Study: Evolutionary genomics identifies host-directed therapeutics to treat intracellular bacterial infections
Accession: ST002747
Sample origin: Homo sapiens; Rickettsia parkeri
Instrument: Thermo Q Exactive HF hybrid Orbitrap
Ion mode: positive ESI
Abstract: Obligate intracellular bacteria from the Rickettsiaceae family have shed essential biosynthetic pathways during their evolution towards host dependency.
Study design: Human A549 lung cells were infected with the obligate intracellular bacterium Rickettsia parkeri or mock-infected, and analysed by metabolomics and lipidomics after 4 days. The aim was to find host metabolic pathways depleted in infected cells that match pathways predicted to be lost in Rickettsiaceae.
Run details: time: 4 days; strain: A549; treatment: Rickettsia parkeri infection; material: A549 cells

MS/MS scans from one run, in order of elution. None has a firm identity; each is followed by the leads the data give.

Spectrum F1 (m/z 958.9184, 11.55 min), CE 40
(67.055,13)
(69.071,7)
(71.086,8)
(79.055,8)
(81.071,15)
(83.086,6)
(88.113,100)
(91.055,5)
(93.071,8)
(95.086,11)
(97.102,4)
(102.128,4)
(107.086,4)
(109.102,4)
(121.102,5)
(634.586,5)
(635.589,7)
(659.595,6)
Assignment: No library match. No confident formula. Fragments with one fitting formula: 121.102 C9H13+, 95.086 C7H11+, 93.071 C7H9+, 88.113 C5H14N+, 83.086 C6H11+, 81.071 C6H9+, 79.055 C6H7+, 71.086 C5H11+, 69.071 C5H9+, 67.055 C5H7+. The spectrum may be mixed.

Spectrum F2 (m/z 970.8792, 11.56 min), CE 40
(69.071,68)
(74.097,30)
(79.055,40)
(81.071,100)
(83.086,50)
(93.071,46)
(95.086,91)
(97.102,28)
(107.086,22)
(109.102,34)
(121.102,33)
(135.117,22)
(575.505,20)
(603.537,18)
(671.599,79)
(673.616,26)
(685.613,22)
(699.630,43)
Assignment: Tentative composition C62H116NO6+.
Peaks: 673.616 C44H81O4+; 603.537 C39H71O4+; 575.505 C37H67O4+; 135.117 C10H15+; 121.102 C9H13+; 109.102 C8H13+; 107.086 C8H11+; 97.102 C7H13+; 95.086 C7H11+; 93.071 C7H9+; 83.086 C6H11+; 81.071 C6H9+; 79.055 C6H7+; 69.071 C5H9+

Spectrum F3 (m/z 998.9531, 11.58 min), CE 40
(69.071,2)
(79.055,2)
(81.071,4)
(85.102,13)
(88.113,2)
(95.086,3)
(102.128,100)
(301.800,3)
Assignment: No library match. No confident formula. Fragments with one fitting formula: 102.128 C6H16N+, 85.102 C6H13+.

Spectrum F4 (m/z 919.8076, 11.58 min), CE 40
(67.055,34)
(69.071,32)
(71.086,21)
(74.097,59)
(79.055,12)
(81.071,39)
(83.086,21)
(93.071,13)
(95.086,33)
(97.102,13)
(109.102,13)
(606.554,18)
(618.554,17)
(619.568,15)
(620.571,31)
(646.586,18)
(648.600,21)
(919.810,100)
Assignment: Tentative composition C59H108NaO5+. Another ion of the same compound would help confirm this. The spectrum may be mixed.
Peaks: 919.810 precursor; 619.568 C38H76NaO4+; 109.102 C8H13+; 97.102 C7H13+; 95.086 C7H11+; 93.071 C7H9+; 83.086 C6H11+; 81.071 C6H9+; 79.055 C6H7+; 71.086 C5H11+; 69.071 C5H9+; 67.055 C5H7+

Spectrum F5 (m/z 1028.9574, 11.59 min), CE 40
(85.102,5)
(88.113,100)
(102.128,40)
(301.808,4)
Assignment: Tentative composition C66H126NO6+.
Peaks: 85.102 C6H13+

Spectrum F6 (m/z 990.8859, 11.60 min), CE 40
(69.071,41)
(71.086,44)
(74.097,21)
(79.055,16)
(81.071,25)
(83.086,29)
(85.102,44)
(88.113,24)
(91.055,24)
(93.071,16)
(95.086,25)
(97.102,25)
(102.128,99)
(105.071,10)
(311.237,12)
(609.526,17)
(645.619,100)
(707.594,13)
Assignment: Tentative composition C65H116NO5+. Another ion of the same compound would help confirm this.
Peaks: 105.071 C8H9+; 102.128 C6H16N+; 97.102 C7H13+; 95.086 C7H11+; 93.071 C7H9+; 91.055 C7H7+; 88.113 C5H14N+; 85.102 C6H13+; 83.086 C6H11+; 81.071 C6H9+; 79.055 C6H7+; 74.097 C4H12N+; 71.086 C5H11+; 69.071 C5H9+

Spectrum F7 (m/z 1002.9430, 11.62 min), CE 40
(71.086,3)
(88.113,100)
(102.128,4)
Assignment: Tentative composition C64H124NO6+.

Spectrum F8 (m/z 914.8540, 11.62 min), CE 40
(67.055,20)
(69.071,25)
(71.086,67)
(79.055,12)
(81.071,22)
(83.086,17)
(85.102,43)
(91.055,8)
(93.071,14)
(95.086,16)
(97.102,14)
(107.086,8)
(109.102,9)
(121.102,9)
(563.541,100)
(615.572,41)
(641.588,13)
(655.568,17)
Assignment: Tentative composition C59H112NO5+.
Peaks: 121.102 C9H13+; 109.102 C8H13+; 107.086 C8H11+; 97.102 C7H13+; 95.086 C7H11+; 93.071 C7H9+; 91.055 C7H7+; 85.102 C6H13+; 83.086 C6H11+; 81.071 C6H9+; 79.055 C6H7+; 71.086 C5H11+; 69.071 C5H9+; 67.055 C5H7+

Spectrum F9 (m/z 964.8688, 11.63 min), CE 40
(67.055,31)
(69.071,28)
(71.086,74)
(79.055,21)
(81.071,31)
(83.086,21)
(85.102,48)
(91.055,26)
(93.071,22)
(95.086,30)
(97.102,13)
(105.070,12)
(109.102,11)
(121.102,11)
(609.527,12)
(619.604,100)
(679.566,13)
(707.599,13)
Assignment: Tentative composition C63H114NO5+.
Peaks: 609.527 C41H69O3+; 121.102 C9H13+; 109.102 C8H13+; 105.070 C8H9+; 97.102 C7H13+; 95.086 C7H11+; 93.071 C7H9+; 91.055 C7H7+; 85.102 C6H13+; 83.086 C6H11+; 81.071 C6H9+; 79.055 C6H7+; 71.086 C5H11+; 69.071 C5H9+; 67.055 C5H7+

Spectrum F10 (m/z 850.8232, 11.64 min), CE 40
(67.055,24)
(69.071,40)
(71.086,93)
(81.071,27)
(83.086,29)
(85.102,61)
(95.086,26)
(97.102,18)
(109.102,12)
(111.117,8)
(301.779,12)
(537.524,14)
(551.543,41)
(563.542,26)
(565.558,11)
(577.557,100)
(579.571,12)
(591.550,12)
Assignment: Tentative composition C54H108NO5+.
Peaks: 565.558 C37H73O3+; 563.542 C37H71O3+; 551.543 C36H71O3+; 111.117 C8H15+; 109.102 C8H13+; 97.102 C7H13+; 95.086 C7H11+; 85.102 C6H13+; 83.086 C6H11+; 81.071 C6H9+; 71.086 C5H11+; 69.071 C5H9+; 67.055 C5H7+

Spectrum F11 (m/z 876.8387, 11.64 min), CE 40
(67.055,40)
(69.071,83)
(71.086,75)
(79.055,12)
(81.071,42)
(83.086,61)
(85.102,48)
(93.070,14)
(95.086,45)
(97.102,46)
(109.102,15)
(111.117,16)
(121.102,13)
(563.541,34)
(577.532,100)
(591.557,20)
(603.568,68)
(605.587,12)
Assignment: The ion is C56H110NO5+. Likely class: Glycerolipids.
Peaks: 121.102 C9H13+; 111.117 C8H15+; 109.102 C8H13+; 97.102 C7H13+; 95.086 C7H11+; 93.070 C7H9+; 85.102 C6H13+; 83.086 C6H11+; 81.071 C6H9+; 79.055 C6H7+; 71.086 C5H11+; 69.071 C5H9+; 67.055 C5H7+

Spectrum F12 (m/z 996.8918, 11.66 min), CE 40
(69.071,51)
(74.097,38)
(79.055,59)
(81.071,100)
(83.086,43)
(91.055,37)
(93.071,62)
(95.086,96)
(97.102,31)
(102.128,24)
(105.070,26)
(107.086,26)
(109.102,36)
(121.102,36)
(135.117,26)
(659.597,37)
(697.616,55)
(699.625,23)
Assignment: Tentative composition C64H118NO6+.
Peaks: 697.616 C46H81O4+; 135.117 C10H15+; 121.102 C9H13+; 109.102 C8H13+; 107.086 C8H11+; 105.070 C8H9+; 97.102 C7H13+; 95.086 C7H11+; 93.071 C7H9+; 91.055 C7H7+; 83.086 C6H11+; 81.071 C6H9+; 79.055 C6H7+; 69.071 C5H9+

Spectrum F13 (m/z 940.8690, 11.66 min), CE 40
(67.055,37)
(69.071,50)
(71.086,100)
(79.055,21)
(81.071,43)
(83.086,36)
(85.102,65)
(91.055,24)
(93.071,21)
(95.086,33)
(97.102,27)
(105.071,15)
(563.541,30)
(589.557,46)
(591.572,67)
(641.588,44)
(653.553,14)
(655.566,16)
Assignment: Tentative composition C61H114NO5+.
Peaks: 105.071 C8H9+; 97.102 C7H13+; 95.086 C7H11+; 93.071 C7H9+; 91.055 C7H7+; 85.102 C6H13+; 83.086 C6H11+; 81.071 C6H9+; 79.055 C6H7+; 71.086 C5H11+; 69.071 C5H9+; 67.055 C5H7+

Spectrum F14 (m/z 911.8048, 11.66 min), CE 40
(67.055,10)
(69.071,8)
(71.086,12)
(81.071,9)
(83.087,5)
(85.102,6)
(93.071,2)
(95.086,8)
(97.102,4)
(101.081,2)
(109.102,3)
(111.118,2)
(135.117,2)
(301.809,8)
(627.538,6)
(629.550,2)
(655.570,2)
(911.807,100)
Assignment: Ion C57H108NaO6+, likely [M+Na]+ of C57H108O6; structure open. Likely class: Glycerolipids.
Peaks: 911.807 precursor; 629.550 C39H74NaO4+; 135.117 C10H15+; 111.118 C8H15+; 109.102 C8H13+; 97.102 C7H13+; 95.086 C7H11+; 93.071 C7H9+; 85.102 C6H13+; 83.087 C6H11+; 81.071 C6H9+; 71.086 C5H11+; 69.071 C5H9+; 67.055 C5H7+

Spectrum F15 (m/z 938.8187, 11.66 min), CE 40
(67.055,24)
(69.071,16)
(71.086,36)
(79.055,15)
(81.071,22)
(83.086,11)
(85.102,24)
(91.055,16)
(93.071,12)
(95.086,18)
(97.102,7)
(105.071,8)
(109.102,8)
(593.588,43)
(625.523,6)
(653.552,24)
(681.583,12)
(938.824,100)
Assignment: Tentative composition C60H108NO6+. Likely class: Glycerolipids. A better scan would help confirm this. The spectrum may be mixed.
Peaks: 938.824 precursor; 625.523 C41H69O4+; 109.102 C8H13+; 105.071 C8H9+; 97.102 C7H13+; 95.086 C7H11+; 93.071 C7H9+; 91.055 C7H7+; 85.102 C6H13+; 83.086 C6H11+; 81.071 C6H9+; 79.055 C6H7+; 71.086 C5H11+; 69.071 C5H9+; 67.055 C5H7+
